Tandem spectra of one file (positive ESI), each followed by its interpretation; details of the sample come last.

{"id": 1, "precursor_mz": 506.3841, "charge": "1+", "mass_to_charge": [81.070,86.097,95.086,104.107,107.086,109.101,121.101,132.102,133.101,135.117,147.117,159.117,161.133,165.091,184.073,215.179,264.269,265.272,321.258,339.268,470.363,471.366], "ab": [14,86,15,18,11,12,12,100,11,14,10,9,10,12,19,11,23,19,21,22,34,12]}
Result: Likely leucinodeoxycholic acid, CC(C)CC(NC(=O)CCC(C)C1CCC2C3CCC4CC(O)CCC4(C)C3CC(O)C12C)C(=O)O or a close isomer (C30H51NO5, [M+H]+). Class: Steroids and steroid derivatives. (p = 0.71). Observed at 4.9 min.
Ranked candidates for C30H51NO5 [M+H]+: leucinodeoxycholic acid, CC(C)CC(NC(=O)CCC(C)C1CCC2C3CCC4CC(O)CCC4(C)C3CC(O)C12C)C(=O)O: 0.71 | Ile-DCA, CCC(C)C(NC(=O)CCC(C)C1CCC2C3CCC4CC(O)CCC4(C)C3CC(O)C12C)C(=O)O: 0.03 | other: 0.26
Peaks: 81.070: C6H9+ | 86.097: C5H12N+ | 95.086: C7H11+ | 104.107: C5H14NO+ | 107.086: C8H11+ | 109.101: C8H13+ | 121.101: C9H13+ | 132.102: C6H14NO2+ | 133.101: C10H13+ | 135.117: C10H15+ | 147.117: C11H15+ | 159.117: C12H15+ | 161.133: C12H17+ | 165.091: C10H13O2+ | 184.073: C9H12O4+• | 215.179: C16H23+ | 264.269: C18H34N+ | 470.363: C30H48NO3+

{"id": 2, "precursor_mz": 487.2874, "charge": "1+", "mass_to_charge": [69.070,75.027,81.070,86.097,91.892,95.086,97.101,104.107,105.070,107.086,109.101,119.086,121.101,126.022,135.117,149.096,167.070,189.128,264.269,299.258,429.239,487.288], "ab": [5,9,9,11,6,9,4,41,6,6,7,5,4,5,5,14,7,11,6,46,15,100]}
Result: Small ions: 149.096 C10H13O+, 135.117 C10H15+, 121.101 C9H13+, 119.086 C9H11+, 109.101 C8H13+, 107.086 C8H11+, 105.070 C8H9+, 104.107 C5H14NO+, 97.101 C7H13+, 95.086 C7H11+, 86.097 C5H12N+, 81.070 C6H9+, 69.070 C5H9+. Commonly read as 104.107 (choline), 86.097 (leucine or isoleucine immonium), though other structures fit. Observed at 5.0 min.

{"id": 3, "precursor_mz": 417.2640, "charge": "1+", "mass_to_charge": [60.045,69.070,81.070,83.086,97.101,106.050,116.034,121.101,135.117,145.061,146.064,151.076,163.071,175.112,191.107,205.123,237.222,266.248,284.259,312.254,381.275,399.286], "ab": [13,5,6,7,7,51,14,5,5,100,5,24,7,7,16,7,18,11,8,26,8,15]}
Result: Tentative composition C25H37O5+. Another ion of the same compound would help confirm this. Much of the strong signal is not assigned to this ion. Observed at 5.0 min.

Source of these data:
Organism: Mus musculus
Acquired on: Q Exactive
Preparation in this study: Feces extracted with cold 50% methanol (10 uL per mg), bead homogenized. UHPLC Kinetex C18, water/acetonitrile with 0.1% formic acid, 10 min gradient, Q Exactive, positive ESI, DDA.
Material: feces
Method: C18 positive mode DDA Q Exactive
Project: Maternal Infant Mouse Antibiotics
